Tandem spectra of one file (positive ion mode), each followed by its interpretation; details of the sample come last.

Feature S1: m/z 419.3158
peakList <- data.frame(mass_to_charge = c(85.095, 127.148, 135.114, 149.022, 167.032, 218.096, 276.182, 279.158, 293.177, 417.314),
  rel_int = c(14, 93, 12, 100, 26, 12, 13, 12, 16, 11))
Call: Tentatively Diisononyl phthalate, CC(C)CCCCCCOC(=O)c1ccccc1C(=O)OCCCCCCC(C)C or a related isomer (C26H42O4, [M+H]+). Retention 8.7 min.
Peak formulas, by exact mass: 293.177 = C17H25O4+; 279.158 = C16H23O4+; 167.032 = C8H7O4+; 149.022 = C8H5O3+; 127.148 = C9H19+
Ranked candidates for C26H42O4 [M+H]+: 0.40 Diisononyl phthalate, CC(C)CCCCCCOC(=O)c1ccccc1C(=O)OCCCCCCC(C)C; 0.10 Bis(3,5,5-trimethylhexyl) phthalate, CC(CCOC(=O)c1ccccc1C(=O)OCCC(C)CC(C)(C)C)CC(C)(C)C; 0.07 Dinonyl phthalate, CCCCCCCCCOC(=O)c1ccccc1C(=O)OCCCCCCCCC; 0.05 bis(2,3-dimethylheptan-2-yl) benzene-1,2-dicarboxylate, CCCCC(C)C(C)(C)OC(=O)c1ccccc1C(=O)OC(C)(C)C(C)CCCC; 0.04 Di(2,6-dimethyl-4-heptyl) phthalate, CC(C)CC(CC(C)C)OC(=O)c1ccccc1C(=O)OC(CC(C)C)CC(C)C; 0.34 other

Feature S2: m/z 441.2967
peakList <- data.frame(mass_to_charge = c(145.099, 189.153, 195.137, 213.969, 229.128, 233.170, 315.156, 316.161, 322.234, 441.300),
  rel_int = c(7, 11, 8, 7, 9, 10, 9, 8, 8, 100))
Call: Composition C26H42NaO4+; not identified further. Another ion of the same compound would help confirm this. Retention 8.7 min.

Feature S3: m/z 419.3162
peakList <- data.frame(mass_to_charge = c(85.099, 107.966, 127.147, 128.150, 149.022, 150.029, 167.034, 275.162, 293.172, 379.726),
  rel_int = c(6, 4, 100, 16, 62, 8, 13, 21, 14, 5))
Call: Tentatively Diisononyl phthalate, CC(C)CCCCCCOC(=O)c1ccccc1C(=O)OCCCCCCC(C)C or a related isomer (C26H42O4, [M+H]+). Retention 8.8 min.
Peak formulas, by exact mass: 293.172 = C17H25O4+; 275.162 = C17H23O3+; 167.034 = C8H7O4+; 149.022 = C8H5O3+; 127.147 = C9H19+
Ranked candidates for C26H42O4 [M+H]+: 0.42 Diisononyl phthalate, CC(C)CCCCCCOC(=O)c1ccccc1C(=O)OCCCCCCC(C)C; 0.10 Bis(3,5,5-trimethylhexyl) phthalate, CC(CCOC(=O)c1ccccc1C(=O)OCCC(C)CC(C)(C)C)CC(C)(C)C; 0.07 Dinonyl phthalate, CCCCCCCCCOC(=O)c1ccccc1C(=O)OCCCCCCCCC; 0.05 bis(2,3-dimethylheptan-2-yl) benzene-1,2-dicarboxylate, CCCCC(C)C(C)(C)OC(=O)c1ccccc1C(=O)OC(C)(C)C(C)CCCC; 0.04 Di(2,6-dimethyl-4-heptyl) phthalate, CC(C)CC(CC(C)C)OC(=O)c1ccccc1C(=O)OC(CC(C)C)CC(C)C; 0.32 other

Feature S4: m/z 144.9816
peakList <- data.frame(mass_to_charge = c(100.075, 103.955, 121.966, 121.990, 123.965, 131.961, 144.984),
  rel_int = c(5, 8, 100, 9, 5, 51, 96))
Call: Reads as inorganic or metal-containing ion. Retention 8.8 min.

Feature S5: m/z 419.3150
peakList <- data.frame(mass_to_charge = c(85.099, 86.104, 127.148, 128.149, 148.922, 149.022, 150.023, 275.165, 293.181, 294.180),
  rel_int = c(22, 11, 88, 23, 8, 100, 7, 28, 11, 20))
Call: Tentatively Diisononyl phthalate, CC(C)CCCCCCOC(=O)c1ccccc1C(=O)OCCCCCCC(C)C or a related isomer (C26H42O4, [M+H]+). Retention 8.8 min.
Peak formulas, by exact mass: 275.165 = C17H23O3+; 149.022 = C8H5O3+; 127.148 = C9H19+; 85.099 = C6H13+
Ranked candidates for C26H42O4 [M+H]+: 0.41 Diisononyl phthalate, CC(C)CCCCCCOC(=O)c1ccccc1C(=O)OCCCCCCC(C)C; 0.10 Bis(3,5,5-trimethylhexyl) phthalate, CC(CCOC(=O)c1ccccc1C(=O)OCCC(C)CC(C)(C)C)CC(C)(C)C; 0.07 Dinonyl phthalate, CCCCCCCCCOC(=O)c1ccccc1C(=O)OCCCCCCCCC; 0.05 bis(2,3-dimethylheptan-2-yl) benzene-1,2-dicarboxylate, CCCCC(C)C(C)(C)OC(=O)c1ccccc1C(=O)OC(C)(C)C(C)CCCC; 0.04 Di(2,6-dimethyl-4-heptyl) phthalate, CC(C)CC(CC(C)C)OC(=O)c1ccccc1C(=O)OC(CC(C)C)CC(C)C; 0.33 other

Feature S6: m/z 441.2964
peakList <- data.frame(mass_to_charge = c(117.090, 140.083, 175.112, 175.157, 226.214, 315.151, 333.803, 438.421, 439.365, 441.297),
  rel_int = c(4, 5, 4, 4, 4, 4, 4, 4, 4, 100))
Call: Tentative composition C26H42NaO4+. Another ion of the same compound would help confirm this. Retention 8.8 min.

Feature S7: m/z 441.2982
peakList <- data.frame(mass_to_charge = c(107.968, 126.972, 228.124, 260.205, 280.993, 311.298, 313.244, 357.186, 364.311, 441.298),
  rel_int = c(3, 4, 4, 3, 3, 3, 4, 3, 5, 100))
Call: Composition C26H42NaO4+; not identified further. Another ion of the same compound would help confirm this. Retention 8.8 min.

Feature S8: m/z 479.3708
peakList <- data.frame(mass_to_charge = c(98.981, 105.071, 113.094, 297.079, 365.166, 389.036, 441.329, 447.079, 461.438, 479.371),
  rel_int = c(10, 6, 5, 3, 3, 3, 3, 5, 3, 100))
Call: Tentative composition C27H52NaO5+. Another ion of the same compound would help confirm this. Retention 8.9 min.

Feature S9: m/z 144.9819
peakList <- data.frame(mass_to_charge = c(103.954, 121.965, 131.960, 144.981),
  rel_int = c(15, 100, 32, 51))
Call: Reads as inorganic or metal-containing ion. Retention 8.9 min.

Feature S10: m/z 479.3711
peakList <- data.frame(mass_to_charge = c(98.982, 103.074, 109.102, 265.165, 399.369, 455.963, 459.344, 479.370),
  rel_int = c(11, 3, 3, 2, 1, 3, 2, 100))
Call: Composition C27H52NaO5+; not identified further. Another ion of the same compound would help confirm this. Retention 9.0 min.

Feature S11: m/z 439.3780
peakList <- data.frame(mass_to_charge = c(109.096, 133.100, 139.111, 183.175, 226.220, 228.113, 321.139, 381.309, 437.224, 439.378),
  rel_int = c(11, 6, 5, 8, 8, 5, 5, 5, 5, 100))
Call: Tentative composition C27H51O4+. Another ion of the same compound would help confirm this. Retention 9.0 min.

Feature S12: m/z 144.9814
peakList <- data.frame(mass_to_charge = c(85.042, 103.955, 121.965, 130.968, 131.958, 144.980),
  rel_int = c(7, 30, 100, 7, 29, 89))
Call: Reads as inorganic or metal-containing ion. Retention 9.0 min.

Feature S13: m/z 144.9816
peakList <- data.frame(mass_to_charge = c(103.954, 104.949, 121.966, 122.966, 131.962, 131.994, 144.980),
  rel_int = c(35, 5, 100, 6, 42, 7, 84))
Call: Reads as inorganic or metal-containing ion. Retention 9.1 min.

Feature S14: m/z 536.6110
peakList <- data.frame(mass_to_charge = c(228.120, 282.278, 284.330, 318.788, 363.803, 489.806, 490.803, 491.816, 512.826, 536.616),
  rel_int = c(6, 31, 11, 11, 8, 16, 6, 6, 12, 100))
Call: No confident formula. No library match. Retention 9.2 min.

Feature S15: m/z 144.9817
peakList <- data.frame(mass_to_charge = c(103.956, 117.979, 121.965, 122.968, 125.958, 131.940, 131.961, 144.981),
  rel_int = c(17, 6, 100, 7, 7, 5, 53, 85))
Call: Reads as inorganic or metal-containing ion. Retention 9.2 min.

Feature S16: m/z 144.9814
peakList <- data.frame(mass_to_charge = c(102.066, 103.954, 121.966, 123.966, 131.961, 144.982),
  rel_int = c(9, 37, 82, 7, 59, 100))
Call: Reads as inorganic or metal-containing ion. Retention 9.2 min.

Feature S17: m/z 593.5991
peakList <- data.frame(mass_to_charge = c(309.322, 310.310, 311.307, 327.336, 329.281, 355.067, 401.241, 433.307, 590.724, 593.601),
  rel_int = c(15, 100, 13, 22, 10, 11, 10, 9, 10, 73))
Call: Tentative composition C38H77N2O2+. Retention 9.4 min.
Peak formulas, by exact mass: 593.601 = precursor; 327.336 = C20H43N2O+; 311.307 = C19H39N2O+; 310.310 = C20H40NO+
Ranked candidates for C38H76N2O2 [M+H]+: 0.44 CCCCCCCCCCCCCCCCCC(=O)NCCNC(=O)CCCCCCCCCCCCCCCCC; 0.06 CC(C)CCCCCCCCCCCCCCC(=O)NCCNC(=O)CCCCCCCCCCCCCCC(C)C; 0.50 other

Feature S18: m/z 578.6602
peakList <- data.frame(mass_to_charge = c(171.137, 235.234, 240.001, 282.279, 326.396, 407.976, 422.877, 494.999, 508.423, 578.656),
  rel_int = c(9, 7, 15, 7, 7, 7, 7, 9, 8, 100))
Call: Tentative composition C40H84N+. A better scan would help confirm this. Retention 9.4 min.

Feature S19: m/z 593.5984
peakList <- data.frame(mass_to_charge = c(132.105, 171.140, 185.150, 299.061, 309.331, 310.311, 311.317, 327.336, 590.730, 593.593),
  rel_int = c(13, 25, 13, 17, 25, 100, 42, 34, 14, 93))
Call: Tentative composition C38H77N2O2+. Retention 9.4 min.
Peak formulas, by exact mass: 593.593 = precursor; 327.336 = C20H43N2O+; 310.311 = C20H40NO+
Ranked candidates for C38H76N2O2 [M+H]+: 0.47 CCCCCCCCCCCCCCCCCC(=O)NCCNC(=O)CCCCCCCCCCCCCCCCC; 0.53 other

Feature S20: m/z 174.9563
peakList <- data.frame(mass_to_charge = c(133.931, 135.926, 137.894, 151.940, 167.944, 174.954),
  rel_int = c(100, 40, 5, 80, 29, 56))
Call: Reads as inorganic or metal-containing ion. A better scan would help confirm this. Retention 9.6 min.

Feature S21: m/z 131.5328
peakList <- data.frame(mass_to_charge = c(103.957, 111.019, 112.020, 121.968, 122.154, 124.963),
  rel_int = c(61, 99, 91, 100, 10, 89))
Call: Reads as inorganic or metal-containing ion. A better scan would help confirm this. Retention 9.7 min.

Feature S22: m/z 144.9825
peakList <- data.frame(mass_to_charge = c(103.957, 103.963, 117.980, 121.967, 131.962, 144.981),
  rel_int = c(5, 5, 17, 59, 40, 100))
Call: Reads as inorganic or metal-containing ion. Retention 9.8 min.

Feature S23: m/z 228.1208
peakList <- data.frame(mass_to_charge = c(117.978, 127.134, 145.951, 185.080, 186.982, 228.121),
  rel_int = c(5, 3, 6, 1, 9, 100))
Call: Composition C9H19NNaO4+; not identified further. Another ion of the same compound would help confirm this. Retention 9.8 min.

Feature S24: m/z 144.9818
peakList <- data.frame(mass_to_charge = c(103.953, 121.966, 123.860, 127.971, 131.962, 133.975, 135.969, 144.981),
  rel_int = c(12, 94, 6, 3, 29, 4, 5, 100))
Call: Reads as inorganic or metal-containing ion. Retention 9.8 min.

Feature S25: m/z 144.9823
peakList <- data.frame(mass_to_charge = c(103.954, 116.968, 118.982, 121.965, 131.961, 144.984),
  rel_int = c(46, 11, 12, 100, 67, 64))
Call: Probably not a sample metabolite as such: iron adduct ion, FeC3H7NO2+. Retention 9.8 min.

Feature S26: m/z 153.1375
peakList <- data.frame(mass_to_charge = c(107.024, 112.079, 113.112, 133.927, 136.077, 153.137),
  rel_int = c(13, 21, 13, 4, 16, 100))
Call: Tentative composition C9H17N2+. A better scan would help confirm this. Retention 9.8 min.

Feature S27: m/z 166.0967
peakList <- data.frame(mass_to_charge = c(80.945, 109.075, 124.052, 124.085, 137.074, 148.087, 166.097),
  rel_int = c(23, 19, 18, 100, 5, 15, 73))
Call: Ion C8H12N3O+, likely [M+H]+ of C8H11N3O; structure open. A better scan would help confirm this. Retention 9.8 min.
Peak formulas, by exact mass: 166.097 = precursor; 148.087 = C8H10N3+; 124.085 = C6H10N3+; 124.052 = C5H6N3O+; 109.075 = C6H9N2+

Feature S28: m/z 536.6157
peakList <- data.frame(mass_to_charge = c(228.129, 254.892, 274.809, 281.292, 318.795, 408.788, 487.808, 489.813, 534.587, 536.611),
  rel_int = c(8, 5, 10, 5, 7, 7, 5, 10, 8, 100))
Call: Tentative composition C37H78N+. A better scan would help confirm this. Retention 9.9 min.

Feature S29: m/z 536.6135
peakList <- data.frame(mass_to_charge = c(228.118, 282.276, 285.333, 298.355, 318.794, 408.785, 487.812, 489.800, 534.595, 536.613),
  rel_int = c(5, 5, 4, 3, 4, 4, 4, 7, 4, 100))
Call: Tentative composition C37H78N+. A better scan would help confirm this. Retention 9.9 min.

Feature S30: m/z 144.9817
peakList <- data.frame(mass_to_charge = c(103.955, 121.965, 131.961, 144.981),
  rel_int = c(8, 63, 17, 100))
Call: Reads as inorganic or metal-containing ion. Retention 9.9 min.

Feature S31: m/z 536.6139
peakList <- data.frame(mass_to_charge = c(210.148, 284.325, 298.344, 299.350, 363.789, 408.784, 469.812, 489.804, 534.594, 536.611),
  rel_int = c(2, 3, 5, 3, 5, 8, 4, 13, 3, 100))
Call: Tentative composition C37H78N+. A better scan would help confirm this. Retention 9.9 min.

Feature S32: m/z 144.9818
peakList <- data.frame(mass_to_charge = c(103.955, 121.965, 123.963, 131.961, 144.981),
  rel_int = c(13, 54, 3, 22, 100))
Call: Reads as inorganic or metal-containing ion. Retention 9.9 min.

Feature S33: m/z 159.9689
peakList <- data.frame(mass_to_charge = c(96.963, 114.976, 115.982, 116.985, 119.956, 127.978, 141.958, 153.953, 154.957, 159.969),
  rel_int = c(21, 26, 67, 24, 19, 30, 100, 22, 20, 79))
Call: Reads as inorganic or metal-containing ion. A better scan would help confirm this. Retention 10.0 min.

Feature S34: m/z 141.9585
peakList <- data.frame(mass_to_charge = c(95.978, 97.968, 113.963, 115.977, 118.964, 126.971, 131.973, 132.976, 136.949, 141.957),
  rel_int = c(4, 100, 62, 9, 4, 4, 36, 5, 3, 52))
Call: Reads as inorganic or metal-containing ion. Retention 10.0 min.

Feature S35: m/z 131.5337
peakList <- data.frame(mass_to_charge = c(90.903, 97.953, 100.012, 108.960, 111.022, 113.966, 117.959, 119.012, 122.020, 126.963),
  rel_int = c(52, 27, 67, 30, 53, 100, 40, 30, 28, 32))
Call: Reads as inorganic or metal-containing ion. A better scan would help confirm this. Retention 10.0 min.

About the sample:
Source: Homo sapiens
MS platform: maXis
Preparation in this study: Skin swab extracts analysed by LC-MS/MS on a maXis qTOF instrument.
Material: skin swab extract
Title: skin swabs
Keywords: skin swabs, lesions
